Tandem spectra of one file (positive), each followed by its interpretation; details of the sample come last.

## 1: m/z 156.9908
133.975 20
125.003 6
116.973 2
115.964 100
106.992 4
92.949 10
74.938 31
Reads as inorganic or metal-containing ion. Retention time: 6.2 min.

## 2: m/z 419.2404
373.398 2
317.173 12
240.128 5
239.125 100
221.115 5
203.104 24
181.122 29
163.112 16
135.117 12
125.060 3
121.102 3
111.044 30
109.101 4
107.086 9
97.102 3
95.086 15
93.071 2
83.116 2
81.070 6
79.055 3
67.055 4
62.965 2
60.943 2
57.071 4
Small ions: 135.117 C10H15+, 111.044 C6H7O2+, 107.086 C8H11+, 95.086 C7H11+, 81.070 C6H9+. Retention time: 6.1 min.

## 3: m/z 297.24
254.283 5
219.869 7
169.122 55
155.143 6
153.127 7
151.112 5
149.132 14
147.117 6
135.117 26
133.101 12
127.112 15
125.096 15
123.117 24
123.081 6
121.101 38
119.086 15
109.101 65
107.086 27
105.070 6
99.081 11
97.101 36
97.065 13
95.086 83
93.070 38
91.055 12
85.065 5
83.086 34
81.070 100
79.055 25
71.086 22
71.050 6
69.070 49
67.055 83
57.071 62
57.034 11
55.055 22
Small ions: 97.101 C7H13+, 97.065 C6H9O+, 95.086 C7H11+, 93.070 C7H9+, 91.055 C7H7+, 85.065 C5H9O+, 83.086 C6H11+, 81.070 C6H9+, 79.055 C6H7+, 71.086 C5H11+, 71.050 C4H7O+, 69.070 C5H9+, 67.055 C5H7+, 57.071 C4H9+, 57.034 C3H5O+, 55.055 C4H7+. Retention time: 6.2 min.

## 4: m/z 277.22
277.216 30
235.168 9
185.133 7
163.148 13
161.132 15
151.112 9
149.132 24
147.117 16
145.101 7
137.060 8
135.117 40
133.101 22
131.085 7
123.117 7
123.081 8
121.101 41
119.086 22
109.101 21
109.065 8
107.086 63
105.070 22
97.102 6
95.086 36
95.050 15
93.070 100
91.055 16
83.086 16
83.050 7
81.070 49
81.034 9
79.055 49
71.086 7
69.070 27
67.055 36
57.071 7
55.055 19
Small ions: 71.086 C5H11+, 69.070 C5H9+, 67.055 C5H7+, 57.071 C4H9+, 55.055 C4H7+. Retention time: 6.1 min.

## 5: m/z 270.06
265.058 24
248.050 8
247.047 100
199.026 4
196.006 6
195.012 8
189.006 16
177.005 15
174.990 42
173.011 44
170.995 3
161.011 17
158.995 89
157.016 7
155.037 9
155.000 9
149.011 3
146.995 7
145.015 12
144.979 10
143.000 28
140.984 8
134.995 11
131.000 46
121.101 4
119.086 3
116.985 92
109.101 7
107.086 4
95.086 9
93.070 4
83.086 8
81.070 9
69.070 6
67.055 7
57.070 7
Small ions: 81.070 C6H9+, 69.070 C5H9+, 67.055 C5H7+, 57.070 C4H9+. Retention time: 6.2 min.

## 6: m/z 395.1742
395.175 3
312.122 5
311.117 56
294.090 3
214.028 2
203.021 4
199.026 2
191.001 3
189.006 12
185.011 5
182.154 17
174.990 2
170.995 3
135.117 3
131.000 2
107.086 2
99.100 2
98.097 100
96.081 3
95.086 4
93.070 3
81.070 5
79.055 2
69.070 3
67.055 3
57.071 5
Small ions: 98.097 C6H12N+, 81.070 C6H9+. Retention time: 6.2 min.

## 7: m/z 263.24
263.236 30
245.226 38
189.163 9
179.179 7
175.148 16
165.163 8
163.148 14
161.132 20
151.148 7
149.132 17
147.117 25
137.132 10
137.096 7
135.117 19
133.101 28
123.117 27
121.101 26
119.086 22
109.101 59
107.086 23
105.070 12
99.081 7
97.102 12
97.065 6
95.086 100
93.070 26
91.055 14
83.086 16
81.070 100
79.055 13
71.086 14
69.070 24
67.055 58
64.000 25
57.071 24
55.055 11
Small ions: 57.071 C4H9+, 55.055 C4H7+. Retention time: 6.1 min.

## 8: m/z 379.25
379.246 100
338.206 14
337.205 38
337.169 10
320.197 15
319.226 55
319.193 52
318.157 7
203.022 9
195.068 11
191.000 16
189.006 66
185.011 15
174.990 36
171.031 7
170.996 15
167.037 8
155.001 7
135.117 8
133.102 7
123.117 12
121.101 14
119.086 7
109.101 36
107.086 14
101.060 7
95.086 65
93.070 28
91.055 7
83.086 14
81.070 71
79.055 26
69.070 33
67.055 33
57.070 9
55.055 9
Small ions: 135.117 C10H15+, 133.102 C10H13+, 123.117 C9H15+, 119.086 C9H11+, 109.101 C8H13+, 107.086 C8H11+, 101.060 C5H9O2+, 95.086 C7H11+, 93.070 C7H9+, 91.055 C7H7+, 83.086 C6H11+, 81.070 C6H9+, 79.055 C6H7+, 69.070 C5H9+, 67.055 C5H7+, 57.070 C4H9+, 55.055 C4H7+. Retention time: 6.1 min.

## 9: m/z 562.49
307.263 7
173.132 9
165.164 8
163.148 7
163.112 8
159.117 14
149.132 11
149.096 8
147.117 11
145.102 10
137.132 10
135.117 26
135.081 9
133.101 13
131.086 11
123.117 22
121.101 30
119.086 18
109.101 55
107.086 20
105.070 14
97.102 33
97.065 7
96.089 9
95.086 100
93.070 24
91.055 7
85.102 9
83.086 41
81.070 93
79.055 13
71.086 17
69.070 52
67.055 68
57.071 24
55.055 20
Best ion formula, uncertain: C36H65O4+. The selected precursor is its M+1 isotope peak. Retention time: 6.1 min.

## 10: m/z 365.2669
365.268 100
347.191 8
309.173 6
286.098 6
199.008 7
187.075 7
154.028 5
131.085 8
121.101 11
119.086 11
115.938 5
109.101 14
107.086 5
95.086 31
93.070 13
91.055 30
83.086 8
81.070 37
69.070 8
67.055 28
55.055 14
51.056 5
Small ions: 131.085 C10H11+, 119.086 C9H11+, 109.101 C8H13+, 107.086 C8H11+, 95.086 C7H11+, 93.070 C7H9+, 91.055 C7H7+, 83.086 C6H11+, 81.070 C6H9+, 69.070 C5H9+, 67.055 C5H7+, 55.055 C4H7+. Often a marker: 91.055 (benzyl or tropylium); isomers are possible. Retention time: 6.2 min.

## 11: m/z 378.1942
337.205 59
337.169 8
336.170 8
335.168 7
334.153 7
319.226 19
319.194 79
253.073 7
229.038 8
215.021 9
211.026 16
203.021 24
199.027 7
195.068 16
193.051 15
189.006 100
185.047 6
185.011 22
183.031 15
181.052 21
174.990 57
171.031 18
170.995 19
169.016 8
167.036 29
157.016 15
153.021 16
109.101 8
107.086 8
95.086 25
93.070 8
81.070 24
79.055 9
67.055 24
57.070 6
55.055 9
Small ions: 109.101 C8H13+, 107.086 C8H11+, 95.086 C7H11+, 93.070 C7H9+, 81.070 C6H9+, 79.055 C6H7+, 67.055 C5H7+, 57.070 C4H9+, 55.055 C4H7+. Retention time: 6.1 min.

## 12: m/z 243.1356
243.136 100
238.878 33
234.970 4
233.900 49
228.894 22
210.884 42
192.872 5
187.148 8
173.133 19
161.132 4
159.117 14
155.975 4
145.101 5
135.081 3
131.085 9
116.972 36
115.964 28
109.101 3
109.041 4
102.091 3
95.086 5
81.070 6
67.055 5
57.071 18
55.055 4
Small ions: 173.133 C13H17+, 161.132 C12H17+, 159.117 C12H15+, 145.101 C11H13+, 135.081 C9H11O+, 131.085 C10H11+, 109.101 C8H13+, 102.091 C5H12NO+, 95.086 C7H11+, 81.070 C6H9+, 67.055 C5H7+, 57.071 C4H9+, 55.055 C4H7+. Retention time: 6.1 min.

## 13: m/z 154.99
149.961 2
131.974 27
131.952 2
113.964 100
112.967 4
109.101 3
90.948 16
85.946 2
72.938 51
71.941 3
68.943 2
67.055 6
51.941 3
Reads as inorganic or metal-containing ion. Retention time: 6.2 min.

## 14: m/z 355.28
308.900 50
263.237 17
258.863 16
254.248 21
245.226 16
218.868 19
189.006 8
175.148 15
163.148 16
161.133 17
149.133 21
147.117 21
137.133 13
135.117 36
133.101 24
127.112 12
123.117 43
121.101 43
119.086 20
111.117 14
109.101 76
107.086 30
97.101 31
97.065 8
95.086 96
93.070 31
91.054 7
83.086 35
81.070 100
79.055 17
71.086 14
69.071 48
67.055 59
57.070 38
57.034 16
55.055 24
Small ions: 149.133 C11H17+, 147.117 C11H15+, 137.133 C10H17+, 135.117 C10H15+, 133.101 C10H13+, 127.112 C8H15O+, 123.117 C9H15+, 119.086 C9H11+, 111.117 C8H15+, 109.101 C8H13+, 107.086 C8H11+, 97.101 C7H13+, 97.065 C6H9O+, 95.086 C7H11+, 93.070 C7H9+, 91.054 C7H7+, 83.086 C6H11+, 81.070 C6H9+, 79.055 C6H7+, 71.086 C5H11+, 69.071 C5H9+, 67.055 C5H7+, 57.070 C4H9+, 57.034 C3H5O+, 55.055 C4H7+. Retention time: 6.2 min.

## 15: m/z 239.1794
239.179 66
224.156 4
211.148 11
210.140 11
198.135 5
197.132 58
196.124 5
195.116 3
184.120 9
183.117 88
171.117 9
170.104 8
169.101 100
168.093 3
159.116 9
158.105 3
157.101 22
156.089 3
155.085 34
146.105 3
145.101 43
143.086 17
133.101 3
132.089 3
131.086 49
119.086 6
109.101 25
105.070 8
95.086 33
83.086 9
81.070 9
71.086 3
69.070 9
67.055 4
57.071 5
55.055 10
Small ions: 171.117 C13H15+, 169.101 C13H13+, 157.101 C12H13+, 155.085 C12H11+, 145.101 C11H13+, 143.086 C11H11+, 131.086 C10H11+, 119.086 C9H11+, 109.101 C8H13+, 105.070 C8H9+, 95.086 C7H11+, 83.086 C6H11+, 81.070 C6H9+, 69.070 C5H9+, 55.055 C4H7+. Retention time: 6.2 min.

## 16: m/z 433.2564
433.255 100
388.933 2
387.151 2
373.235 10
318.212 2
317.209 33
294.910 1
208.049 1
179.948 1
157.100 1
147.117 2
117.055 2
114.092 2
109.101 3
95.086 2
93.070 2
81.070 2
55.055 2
Small ions: 114.092 C6H12NO+, 109.101 C8H13+, 95.086 C7H11+, 93.070 C7H9+, 81.070 C6H9+. Retention time: 6.2 min.

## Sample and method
Species: Euphorbiaceae
Acquired on: Q-Exactive Plus
Preparation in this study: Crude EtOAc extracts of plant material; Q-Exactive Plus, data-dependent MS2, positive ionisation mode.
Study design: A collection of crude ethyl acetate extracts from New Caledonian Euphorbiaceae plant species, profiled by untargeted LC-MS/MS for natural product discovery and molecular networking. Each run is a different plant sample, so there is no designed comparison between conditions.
Setting: New Caledonia
Material: plant crude extract
Method: Q-Exactive Plus, ddMS2, positive mode
Extract: ethyl acetate
Data set: New Caledonian Euphorbiaceae part1
